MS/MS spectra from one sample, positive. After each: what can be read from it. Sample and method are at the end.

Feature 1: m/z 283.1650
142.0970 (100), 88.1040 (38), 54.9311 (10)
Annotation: Ion formula probably C14H23N2O4+. This scan alone may not settle the call. Much of the strong signal is not assigned to this ion. Observed at 193 s.

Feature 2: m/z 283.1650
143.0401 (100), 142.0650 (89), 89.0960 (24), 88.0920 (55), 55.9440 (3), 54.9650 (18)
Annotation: Ion formula probably C14H23N2O4+. This scan alone may not settle the call. Much of the strong signal is not assigned to this ion. Observed at 194 s.

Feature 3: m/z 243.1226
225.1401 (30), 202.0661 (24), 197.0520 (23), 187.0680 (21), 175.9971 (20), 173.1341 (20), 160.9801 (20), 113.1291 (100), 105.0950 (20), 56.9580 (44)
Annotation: Ion formula probably C12H19O5+. Another ion of the same compound would help confirm this. Much of the strong signal is not assigned to this ion. Observed at 191 s.

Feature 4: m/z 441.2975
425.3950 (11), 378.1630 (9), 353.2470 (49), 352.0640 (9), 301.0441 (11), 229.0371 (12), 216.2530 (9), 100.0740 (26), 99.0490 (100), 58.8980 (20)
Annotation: Ion formula probably C26H42NaO4+. This spectrum alone may not be enough to confirm it. Much of the strong signal is not assigned to this ion. Observed at 192 s.

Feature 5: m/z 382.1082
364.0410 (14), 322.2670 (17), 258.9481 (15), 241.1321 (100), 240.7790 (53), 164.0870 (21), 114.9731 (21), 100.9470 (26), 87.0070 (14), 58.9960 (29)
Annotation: No confident formula. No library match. Observed at 192 s.

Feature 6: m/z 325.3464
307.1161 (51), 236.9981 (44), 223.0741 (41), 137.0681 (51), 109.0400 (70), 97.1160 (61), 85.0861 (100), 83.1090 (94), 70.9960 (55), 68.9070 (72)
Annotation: No confident formula. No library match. Observed at 193 s.

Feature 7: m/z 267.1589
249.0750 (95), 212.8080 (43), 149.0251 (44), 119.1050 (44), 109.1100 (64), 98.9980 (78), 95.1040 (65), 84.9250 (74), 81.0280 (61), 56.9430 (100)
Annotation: Ion formula probably C15H23O4+. Much of the strong signal is not assigned to this ion. Observed at 192 s.

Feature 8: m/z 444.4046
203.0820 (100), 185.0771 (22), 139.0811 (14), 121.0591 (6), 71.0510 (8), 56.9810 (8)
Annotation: Ion formula C26H54NO4+; adduct and structure open. This scan alone may not settle the call. Much of the strong signal is not assigned to this ion. Observed at 193 s.

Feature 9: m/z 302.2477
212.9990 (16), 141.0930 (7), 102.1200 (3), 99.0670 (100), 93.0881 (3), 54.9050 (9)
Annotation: Ion formula probably C20H32NO+. Observed at 194 s.
Ranked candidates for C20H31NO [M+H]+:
- 0.11 OC(CCN1CCCCC1)(c1ccccc1)C1CCCCC1
- 0.89 other

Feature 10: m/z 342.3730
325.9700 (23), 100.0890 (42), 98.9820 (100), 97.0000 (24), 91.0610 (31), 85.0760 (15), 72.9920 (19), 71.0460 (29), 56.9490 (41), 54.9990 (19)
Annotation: No confident formula. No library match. Observed at 195 s.

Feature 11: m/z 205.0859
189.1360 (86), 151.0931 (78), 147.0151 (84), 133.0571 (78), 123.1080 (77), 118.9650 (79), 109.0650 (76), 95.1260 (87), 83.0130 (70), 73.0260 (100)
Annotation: Ion formula probably C12H13O3+. Much of the strong signal is not assigned to this ion. Observed at 191 s.

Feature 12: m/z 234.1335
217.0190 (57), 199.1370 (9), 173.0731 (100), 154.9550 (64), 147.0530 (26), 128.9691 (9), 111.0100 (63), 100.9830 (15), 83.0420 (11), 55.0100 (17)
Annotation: Ion formula probably C10H20NO5+. This scan alone may not settle the call. Much of the strong signal is not assigned to this ion. Observed at 194 s.

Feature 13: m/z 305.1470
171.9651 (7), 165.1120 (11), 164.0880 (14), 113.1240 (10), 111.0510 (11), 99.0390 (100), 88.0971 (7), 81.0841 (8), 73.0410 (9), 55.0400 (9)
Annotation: Ion formula probably C14H22N2NaO4+. Another ion of the same compound would help confirm this. Much of the strong signal is not assigned to this ion. Observed at 192 s.

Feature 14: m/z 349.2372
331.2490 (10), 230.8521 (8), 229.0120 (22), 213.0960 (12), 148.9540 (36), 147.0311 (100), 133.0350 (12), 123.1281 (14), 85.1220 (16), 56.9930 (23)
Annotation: Ion formula probably C21H33O4+. Much of the strong signal is not assigned to this ion. Observed at 191 s.

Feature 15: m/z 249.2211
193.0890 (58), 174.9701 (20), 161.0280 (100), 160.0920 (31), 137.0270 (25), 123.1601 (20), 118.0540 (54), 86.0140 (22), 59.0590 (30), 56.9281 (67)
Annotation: No confident formula. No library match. Observed at 193 s.

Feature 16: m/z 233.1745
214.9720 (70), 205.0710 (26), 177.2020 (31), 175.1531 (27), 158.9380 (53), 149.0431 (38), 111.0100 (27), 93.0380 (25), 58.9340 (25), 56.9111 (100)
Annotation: No confident formula. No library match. Observed at 192 s.

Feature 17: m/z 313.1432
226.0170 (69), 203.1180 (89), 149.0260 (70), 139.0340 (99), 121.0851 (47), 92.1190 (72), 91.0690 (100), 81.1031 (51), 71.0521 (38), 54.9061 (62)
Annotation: Ion formula probably C19H21O4+. This spectrum alone may not be enough to confirm it. Much of the strong signal is not assigned to this ion. Observed at 192 s.

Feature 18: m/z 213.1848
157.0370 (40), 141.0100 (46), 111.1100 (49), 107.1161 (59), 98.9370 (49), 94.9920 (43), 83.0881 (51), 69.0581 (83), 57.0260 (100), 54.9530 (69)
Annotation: Ion formula probably C13H25O2+. Much of the strong signal is not assigned to this ion. Observed at 192 s.

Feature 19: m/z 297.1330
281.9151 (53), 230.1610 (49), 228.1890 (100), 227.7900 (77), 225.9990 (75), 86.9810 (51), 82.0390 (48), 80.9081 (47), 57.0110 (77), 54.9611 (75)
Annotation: No confident formula. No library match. Observed at 193 s.

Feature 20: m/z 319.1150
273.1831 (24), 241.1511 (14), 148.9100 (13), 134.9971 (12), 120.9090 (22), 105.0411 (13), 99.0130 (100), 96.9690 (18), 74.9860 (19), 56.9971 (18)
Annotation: No confident formula. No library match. Observed at 192 s.

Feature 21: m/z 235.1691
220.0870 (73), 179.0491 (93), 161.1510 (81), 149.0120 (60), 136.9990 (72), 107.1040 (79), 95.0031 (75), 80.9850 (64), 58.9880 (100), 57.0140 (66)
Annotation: Ion formula probably C15H23O2+. Much of the strong signal is not assigned to this ion. Observed at 193 s.

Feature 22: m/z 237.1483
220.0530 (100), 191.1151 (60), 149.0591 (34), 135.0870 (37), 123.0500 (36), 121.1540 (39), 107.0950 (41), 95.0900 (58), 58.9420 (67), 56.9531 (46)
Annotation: Ion formula probably C14H21O3+. Much of the strong signal is not assigned to this ion. Observed at 192 s.

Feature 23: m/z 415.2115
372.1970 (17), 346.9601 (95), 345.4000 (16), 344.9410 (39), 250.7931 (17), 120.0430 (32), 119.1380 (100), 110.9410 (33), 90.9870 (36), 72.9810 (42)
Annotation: Ion formula probably C24H31O6+. This scan alone may not settle the call. Much of the strong signal is not assigned to this ion. Observed at 191 s.

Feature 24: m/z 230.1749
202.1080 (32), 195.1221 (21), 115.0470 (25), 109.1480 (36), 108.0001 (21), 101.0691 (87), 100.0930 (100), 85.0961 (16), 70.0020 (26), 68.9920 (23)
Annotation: Ion formula probably C12H24NO3+. Much of the strong signal is not assigned to this ion. Observed at 191 s.

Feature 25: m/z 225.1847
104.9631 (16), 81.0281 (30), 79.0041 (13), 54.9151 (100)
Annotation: Ion formula C14H25O2+; adduct and structure open. This scan alone may not settle the call. Much of the strong signal is not assigned to this ion. Observed at 193 s.

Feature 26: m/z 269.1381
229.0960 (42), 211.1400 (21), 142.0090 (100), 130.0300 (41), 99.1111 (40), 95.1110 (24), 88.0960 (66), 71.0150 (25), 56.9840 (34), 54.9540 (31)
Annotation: No confident formula. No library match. Observed at 195 s.

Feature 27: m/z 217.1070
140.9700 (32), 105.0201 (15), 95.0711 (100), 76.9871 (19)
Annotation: Ion formula probably C10H17O5+. Another ion of the same compound would help confirm this. Observed at 193 s.

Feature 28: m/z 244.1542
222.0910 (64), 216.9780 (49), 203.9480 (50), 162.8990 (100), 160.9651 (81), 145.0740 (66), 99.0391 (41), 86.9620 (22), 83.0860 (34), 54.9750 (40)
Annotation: Ion formula probably C12H22NO4+. Much of the strong signal is not assigned to this ion. Observed at 195 s.

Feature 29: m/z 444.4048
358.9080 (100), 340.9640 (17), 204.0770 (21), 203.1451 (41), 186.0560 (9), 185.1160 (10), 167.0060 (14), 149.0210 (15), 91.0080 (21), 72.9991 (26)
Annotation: Ion formula probably C26H54NO4+. Much of the strong signal is not assigned to this ion. Observed at 194 s.

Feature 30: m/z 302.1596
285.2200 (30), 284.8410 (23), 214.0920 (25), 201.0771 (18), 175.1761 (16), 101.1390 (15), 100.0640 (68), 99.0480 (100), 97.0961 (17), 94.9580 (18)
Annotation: Ion formula C14H24NO6+; adduct and structure open. This scan alone may not settle the call. Much of the strong signal is not assigned to this ion. Observed at 194 s.

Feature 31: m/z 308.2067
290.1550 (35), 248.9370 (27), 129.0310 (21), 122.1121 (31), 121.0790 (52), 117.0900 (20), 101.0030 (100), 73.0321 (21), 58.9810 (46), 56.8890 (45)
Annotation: No confident formula. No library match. Observed at 192 s.

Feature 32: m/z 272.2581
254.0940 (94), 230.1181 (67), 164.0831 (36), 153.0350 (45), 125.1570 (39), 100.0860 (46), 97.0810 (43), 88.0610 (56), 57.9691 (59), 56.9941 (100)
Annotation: Ion formula probably C16H34NO2+. Much of the strong signal is not assigned to this ion. Observed at 194 s.

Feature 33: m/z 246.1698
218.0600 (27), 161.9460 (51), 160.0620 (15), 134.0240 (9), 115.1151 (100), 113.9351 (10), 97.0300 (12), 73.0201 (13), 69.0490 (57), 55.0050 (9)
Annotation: Ion formula probably C12H24NO4+. Much of the strong signal is not assigned to this ion. Observed at 194 s.

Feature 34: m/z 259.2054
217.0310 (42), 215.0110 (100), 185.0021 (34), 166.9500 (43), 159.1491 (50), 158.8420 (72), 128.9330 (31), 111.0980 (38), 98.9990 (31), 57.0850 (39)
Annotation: No confident formula. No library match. Observed at 193 s.

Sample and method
Sample origin: Homo sapiens
Acquired on: Orbitrap Eclipse
Preparation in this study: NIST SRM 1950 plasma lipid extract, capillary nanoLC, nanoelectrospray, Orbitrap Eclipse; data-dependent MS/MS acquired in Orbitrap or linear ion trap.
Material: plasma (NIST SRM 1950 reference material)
Method: MS/MS in quadrupole linear ion trap
Study: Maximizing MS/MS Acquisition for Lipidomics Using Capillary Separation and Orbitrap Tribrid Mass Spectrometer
Tags: lipidomics, nanoLC, tribrid instrument
